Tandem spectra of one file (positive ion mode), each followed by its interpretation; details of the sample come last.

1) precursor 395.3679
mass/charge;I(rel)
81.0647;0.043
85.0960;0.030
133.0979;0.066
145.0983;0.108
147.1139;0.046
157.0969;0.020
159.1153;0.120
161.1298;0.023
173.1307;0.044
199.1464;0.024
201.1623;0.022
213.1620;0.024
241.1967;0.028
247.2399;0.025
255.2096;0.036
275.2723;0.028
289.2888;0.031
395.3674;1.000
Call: Ion formula probably C29H47+. A better scan would help confirm this. It comes off at 6.0 min.

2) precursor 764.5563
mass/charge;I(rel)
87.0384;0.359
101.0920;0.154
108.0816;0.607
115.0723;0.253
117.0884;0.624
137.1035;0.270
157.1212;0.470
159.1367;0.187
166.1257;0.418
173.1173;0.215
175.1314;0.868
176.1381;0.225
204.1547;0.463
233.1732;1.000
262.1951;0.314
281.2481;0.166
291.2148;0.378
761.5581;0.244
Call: A weak lead: HexCer 36:2;O3, C42H79NO9, [M+Na]+. Another ion of the same compound would help confirm this. It comes off at 6.2 min.
Annotated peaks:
- 108.0816 = C7H10N+
- 157.1212 = C9H17O2+
- 159.1367 = C9H19O2+
- 173.1173 = C9H17O3+
- 175.1314 = C9H19O3+
- 233.1732 = C12H25O4+
- 281.2481 = C18H33O2+
- 291.2148 = C15H31O5+

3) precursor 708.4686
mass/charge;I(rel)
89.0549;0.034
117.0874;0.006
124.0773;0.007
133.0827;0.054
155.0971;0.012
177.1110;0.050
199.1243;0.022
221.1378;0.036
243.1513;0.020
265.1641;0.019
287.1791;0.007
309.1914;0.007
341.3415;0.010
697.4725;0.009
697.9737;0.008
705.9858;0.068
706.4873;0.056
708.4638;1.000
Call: Ion formula probably C32H70NO15+. It comes off at 5.8 min.

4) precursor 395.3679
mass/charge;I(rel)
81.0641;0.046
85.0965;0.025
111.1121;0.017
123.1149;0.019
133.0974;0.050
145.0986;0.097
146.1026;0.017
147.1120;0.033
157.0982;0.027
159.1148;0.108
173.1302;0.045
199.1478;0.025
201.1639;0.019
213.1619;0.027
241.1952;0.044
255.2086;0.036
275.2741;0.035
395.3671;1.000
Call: Ion formula probably C29H47+. Class: Steroids and steroid derivatives. It comes off at 5.1 min.
Candidates, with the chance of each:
- Ikshusterol, CCC(CCC(C)C1CCC2C3C(O)C=C4CC(O)CCC4(C)C3CCC12C)C(C)C as [M+H-2H2O]+: 0.19
- Stigmast-4-ene-3,6-diol, CCC(CCC(C)C1CCC2C3CC(O)C4=CC(O)CCC4(C)C3CCC12C)C(C)C as [M+H-2H2O]+: 0.04
- CCC(CCC(C)C1CCC2C3C=CC4=CC=CCC4(C)C3CCC12C)C(C)C as [M+H]+: 0.04
- not listed: 0.73
Annotated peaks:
- 123.1149 = C9H15+
- 159.1148 = C12H15+
- 173.1302 = C13H17+
- 199.1478 = C15H19+
- 201.1639 = C15H21+
- 213.1619 = C16H21+
- 241.1952 = C18H25+
- 255.2086 = C19H27+
- 275.2741 = C20H35+
- 395.3671 = C29H47+ precursor

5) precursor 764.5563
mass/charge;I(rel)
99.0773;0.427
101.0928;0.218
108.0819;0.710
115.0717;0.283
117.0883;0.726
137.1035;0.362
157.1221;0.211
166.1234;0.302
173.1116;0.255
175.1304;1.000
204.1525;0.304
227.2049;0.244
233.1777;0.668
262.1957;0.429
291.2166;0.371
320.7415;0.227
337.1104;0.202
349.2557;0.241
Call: A weak lead: HexCer 36:2;O3, C42H79NO9, [M+Na]+. Another ion of the same compound would help confirm this. It comes off at 6.2 min.
Annotated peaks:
- 108.0819 = C7H10N+
- 157.1221 = C9H17O2+
- 166.1234 = C10H16NO+
- 175.1304 = C9H19O3+
- 291.2166 = C15H31O5+
- 349.2557 = C18H37O6+

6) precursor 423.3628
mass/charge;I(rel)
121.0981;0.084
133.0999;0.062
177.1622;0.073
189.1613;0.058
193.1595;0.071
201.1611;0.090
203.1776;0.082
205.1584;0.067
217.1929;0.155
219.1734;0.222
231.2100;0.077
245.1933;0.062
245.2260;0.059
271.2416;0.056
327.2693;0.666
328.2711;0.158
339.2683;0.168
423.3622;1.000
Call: Likely formula C30H46O ([M+H]+, ion C30H47O+). It comes off at 6.0 min.
Annotated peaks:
- 133.0999 = C10H13+
- 177.1622 = C13H21+
- 189.1613 = C14H21+
- 193.1595 = C13H21O+
- 201.1611 = C15H21+
- 203.1776 = C15H23+
- 205.1584 = C14H21O+
- 217.1929 = C16H25+
- 219.1734 = C15H23O+
- 231.2100 = C17H27+
- 245.2260 = C18H29+
- 271.2416 = C20H31+
- 327.2693 = C23H35O+ (loss of C7H12)
- 339.2683 = C24H35O+ (loss of C6H12)
- 423.3622 = C30H47O+ precursor

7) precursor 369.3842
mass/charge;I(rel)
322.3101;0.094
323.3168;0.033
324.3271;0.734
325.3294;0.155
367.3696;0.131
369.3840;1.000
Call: [M+H]+ of C23H48N2O; a weak lead is Stearamidopropyl dimethylamine, CCCCCCCCCCCCCCCCCC(=O)NCCCN(C)C or something close to it. Class: Fatty Acyls. It comes off at 5.2 min.
Candidates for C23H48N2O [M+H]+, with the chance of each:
- Stearamidopropyl dimethylamine, CCCCCCCCCCCCCCCCCC(=O)NCCCN(C)C: 0.68
- not listed: 0.32
Annotated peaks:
- 324.3271 = C21H42NO+ (loss of C2H7N)
- 369.3840 = C23H49N2O+ precursor

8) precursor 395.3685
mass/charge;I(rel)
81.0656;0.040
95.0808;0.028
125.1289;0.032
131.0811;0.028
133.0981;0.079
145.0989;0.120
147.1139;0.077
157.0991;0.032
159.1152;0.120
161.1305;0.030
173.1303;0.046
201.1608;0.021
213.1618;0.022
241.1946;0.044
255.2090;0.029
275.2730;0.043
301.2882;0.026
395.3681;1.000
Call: Ion formula probably C29H47+. It comes off at 5.2 min.
Candidates, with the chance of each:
- Ikshusterol, CCC(CCC(C)C1CCC2C3C(O)C=C4CC(O)CCC4(C)C3CCC12C)C(C)C as [M+H-2H2O]+: 0.19
- Stigmast-4-ene-3,6-diol, CCC(CCC(C)C1CCC2C3CC(O)C4=CC(O)CCC4(C)C3CCC12C)C(C)C as [M+H-2H2O]+: 0.04
- CCC(CCC(C)C1CCC2C3C=CC4=CC=CCC4(C)C3CCC12C)C(C)C as [M+H]+: 0.04
- not listed: 0.73
Annotated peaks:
- 145.0989 = C11H13+
- 157.0991 = C12H13+
- 159.1152 = C12H15+
- 161.1305 = C12H17+
- 173.1303 = C13H17+
- 201.1608 = C15H21+
- 213.1618 = C16H21+
- 241.1946 = C18H25+
- 255.2090 = C19H27+
- 275.2730 = C20H35+
- 301.2882 = C22H37+ (loss of C7H10)
- 395.3681 = C29H47+ precursor

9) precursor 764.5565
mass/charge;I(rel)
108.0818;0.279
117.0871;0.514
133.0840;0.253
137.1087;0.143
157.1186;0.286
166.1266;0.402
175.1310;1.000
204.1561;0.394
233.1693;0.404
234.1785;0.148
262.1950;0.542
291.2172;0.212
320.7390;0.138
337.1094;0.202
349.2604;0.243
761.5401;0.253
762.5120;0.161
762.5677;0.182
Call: Ion formula probably C42H79NNaO9+. Another ion of the same compound would help confirm this. It comes off at 6.2 min.

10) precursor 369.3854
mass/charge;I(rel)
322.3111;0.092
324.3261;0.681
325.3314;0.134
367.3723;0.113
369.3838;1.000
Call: [M+H]+ of C23H48N2O; a weak lead is Stearamidopropyl dimethylamine, CCCCCCCCCCCCCCCCCC(=O)NCCCN(C)C or something close to it. Class: Fatty Acyls. It comes off at 5.2 min.
Candidates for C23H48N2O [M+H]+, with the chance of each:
- Stearamidopropyl dimethylamine, CCCCCCCCCCCCCCCCCC(=O)NCCCN(C)C: 0.68
- not listed: 0.32
Annotated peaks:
- 324.3261 = C21H42NO+ (loss of C2H7N)
- 369.3838 = C23H49N2O+ precursor

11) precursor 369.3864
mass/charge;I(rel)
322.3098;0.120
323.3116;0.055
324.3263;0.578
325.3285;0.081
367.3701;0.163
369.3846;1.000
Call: Mass differences fit C2H7N to 324.3263. Ranked ion formulas (unconfirmed): C23H49N2O+, score 0.11. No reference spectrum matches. It comes off at 5.1 min.

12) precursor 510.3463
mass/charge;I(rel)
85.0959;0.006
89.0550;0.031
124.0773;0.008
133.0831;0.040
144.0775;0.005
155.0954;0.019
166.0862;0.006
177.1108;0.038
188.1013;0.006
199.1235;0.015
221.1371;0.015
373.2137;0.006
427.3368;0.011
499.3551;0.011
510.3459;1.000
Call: Ion formula probably C28H48NO7+. This spectrum alone may not be enough to confirm it. It comes off at 5.9 min.

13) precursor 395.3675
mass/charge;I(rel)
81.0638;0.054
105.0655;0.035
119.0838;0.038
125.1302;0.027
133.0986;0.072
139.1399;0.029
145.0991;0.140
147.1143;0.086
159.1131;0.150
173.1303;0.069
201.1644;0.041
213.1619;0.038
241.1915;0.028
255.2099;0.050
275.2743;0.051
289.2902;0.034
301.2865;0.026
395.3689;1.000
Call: Ion formula probably C29H47+. It comes off at 5.1 min.

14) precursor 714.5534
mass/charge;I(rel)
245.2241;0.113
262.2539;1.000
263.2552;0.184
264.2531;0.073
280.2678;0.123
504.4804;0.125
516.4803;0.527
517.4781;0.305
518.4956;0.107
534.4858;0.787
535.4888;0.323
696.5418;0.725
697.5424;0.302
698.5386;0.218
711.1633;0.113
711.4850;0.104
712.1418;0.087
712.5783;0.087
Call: A weak lead: HexCer 34:2;O3, C40H75NO9, [M+H]+. It comes off at 6.1 min.
Annotated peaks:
- 245.2241 = C18H29+
- 262.2539 = C18H32N+
- 504.4804 = C33H62NO2+
- 516.4803 = C34H62NO2+
- 518.4956 = C34H64NO2+
- 534.4858 = C34H64NO3+
- 696.5418 = C40H74NO8+ (loss of H2O)

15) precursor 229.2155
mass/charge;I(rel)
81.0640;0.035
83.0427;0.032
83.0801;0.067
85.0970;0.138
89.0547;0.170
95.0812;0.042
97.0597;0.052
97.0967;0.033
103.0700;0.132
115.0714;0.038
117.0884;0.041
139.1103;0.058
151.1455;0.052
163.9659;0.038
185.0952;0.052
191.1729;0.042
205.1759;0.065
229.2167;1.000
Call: Composition C14H29O2+; not identified further. A better scan would help confirm this. It comes off at 5.1 min.

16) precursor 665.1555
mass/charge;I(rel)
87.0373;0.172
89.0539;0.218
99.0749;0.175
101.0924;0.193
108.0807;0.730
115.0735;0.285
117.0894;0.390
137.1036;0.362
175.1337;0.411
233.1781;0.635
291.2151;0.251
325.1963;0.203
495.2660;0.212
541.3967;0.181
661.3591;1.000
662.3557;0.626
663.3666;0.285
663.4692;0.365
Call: Small ions: 108.0807 C7H10N+. No formula scored well. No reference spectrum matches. It comes off at 6.2 min.

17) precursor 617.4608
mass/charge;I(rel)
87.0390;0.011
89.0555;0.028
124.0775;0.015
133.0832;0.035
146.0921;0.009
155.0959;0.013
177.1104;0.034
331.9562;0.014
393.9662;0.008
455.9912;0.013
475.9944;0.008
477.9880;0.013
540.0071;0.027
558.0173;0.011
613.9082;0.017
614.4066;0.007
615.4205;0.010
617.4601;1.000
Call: Composition C32H66NaO9+; not identified further. Another ion of the same compound would help confirm this. It comes off at 5.6 min.

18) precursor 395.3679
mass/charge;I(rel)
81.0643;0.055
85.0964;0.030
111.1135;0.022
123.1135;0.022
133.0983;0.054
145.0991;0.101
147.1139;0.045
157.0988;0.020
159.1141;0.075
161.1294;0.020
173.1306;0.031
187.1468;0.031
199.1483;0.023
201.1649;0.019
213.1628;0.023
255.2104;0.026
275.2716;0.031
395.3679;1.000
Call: Ion formula probably C29H47+. It comes off at 5.1 min.

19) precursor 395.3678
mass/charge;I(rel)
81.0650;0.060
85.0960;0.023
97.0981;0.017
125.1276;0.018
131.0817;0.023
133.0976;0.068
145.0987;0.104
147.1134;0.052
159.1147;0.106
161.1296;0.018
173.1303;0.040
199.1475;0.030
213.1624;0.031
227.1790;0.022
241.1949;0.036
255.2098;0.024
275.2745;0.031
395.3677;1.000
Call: Ion formula probably C29H47+. A better scan would help confirm this. It comes off at 5.2 min.

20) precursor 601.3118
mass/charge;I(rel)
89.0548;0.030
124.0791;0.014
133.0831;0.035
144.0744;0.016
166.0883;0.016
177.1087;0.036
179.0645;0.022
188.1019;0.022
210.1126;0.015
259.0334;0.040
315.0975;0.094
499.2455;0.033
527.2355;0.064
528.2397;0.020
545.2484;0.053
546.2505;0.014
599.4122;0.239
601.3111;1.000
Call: Composition C28H51NaO10P+; not identified further. A better scan would help confirm this. It comes off at 5.3 min.

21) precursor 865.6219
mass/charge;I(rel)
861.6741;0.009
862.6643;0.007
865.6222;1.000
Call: Ion formula probably C44H90NaO14+. Another ion of the same compound would help confirm this. It comes off at 5.9 min.

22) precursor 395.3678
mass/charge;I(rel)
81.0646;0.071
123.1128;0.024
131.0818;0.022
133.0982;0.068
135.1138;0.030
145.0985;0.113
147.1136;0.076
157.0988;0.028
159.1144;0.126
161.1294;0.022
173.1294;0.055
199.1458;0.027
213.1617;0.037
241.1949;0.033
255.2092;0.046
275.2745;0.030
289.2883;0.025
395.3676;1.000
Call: Ion formula probably C29H47+. A better scan would help confirm this. It comes off at 6.0 min.

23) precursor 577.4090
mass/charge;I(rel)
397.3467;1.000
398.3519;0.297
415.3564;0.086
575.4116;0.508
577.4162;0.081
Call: Ion formula probably C34H57O7+. A better scan would help confirm this. It comes off at 5.1 min.
Candidates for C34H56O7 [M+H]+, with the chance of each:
- CC1CCC2(CC3CC4C5CCC6CC(OC7OC(CO)C(O)C(O)C7O)CCC6(C)C5CCC4(C)C3C2C)OC1: 0.16
- CC(C)C(C)CCC(C)C1CCC2C3CC=C4CC(OC5OC(CO)C(O)C(O)C5O)CCC4(C)C3C(=O)CC12C: 0.10
- not listed: 0.74
Annotated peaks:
- 397.3467 = C28H45O+
- 415.3564 = C28H47O2+

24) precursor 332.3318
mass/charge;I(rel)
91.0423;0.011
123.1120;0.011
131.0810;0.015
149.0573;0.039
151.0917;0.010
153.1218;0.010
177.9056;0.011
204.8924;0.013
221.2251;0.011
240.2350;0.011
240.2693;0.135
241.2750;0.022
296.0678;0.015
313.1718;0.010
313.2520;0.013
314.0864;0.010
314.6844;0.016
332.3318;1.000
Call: [M]+ of C23H42N; probably Benzyl-dimethyl-tetradecylammonium, CCCCCCCCCCCCCC[N+](C)(C)Cc1ccccc1 or a near isomer. Class: Benzene and substituted derivatives. It comes off at 5.1 min.
Candidates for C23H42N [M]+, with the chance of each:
- Benzyl-dimethyl-tetradecylammonium, CCCCCCCCCCCCCC[N+](C)(C)Cc1ccccc1: 0.42
- not listed: 0.58
Annotated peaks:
- 221.2251 = C16H29+
- 240.2693 = C16H34N+ (loss of C7H8)
- 332.3318 = C23H42N+ precursor

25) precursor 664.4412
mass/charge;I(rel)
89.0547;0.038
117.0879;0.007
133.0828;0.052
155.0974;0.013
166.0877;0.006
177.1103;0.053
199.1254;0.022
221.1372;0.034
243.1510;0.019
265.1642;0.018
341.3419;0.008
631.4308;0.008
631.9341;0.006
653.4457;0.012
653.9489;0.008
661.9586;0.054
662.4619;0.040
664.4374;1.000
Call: Ion formula probably C30H66NO14+. This spectrum alone may not be enough to confirm it. It comes off at 5.8 min.

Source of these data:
Organism: Homo sapiens
MS platform: maXis
Clinical group: healthy
Material: skin
Data set: DrugMetabolism
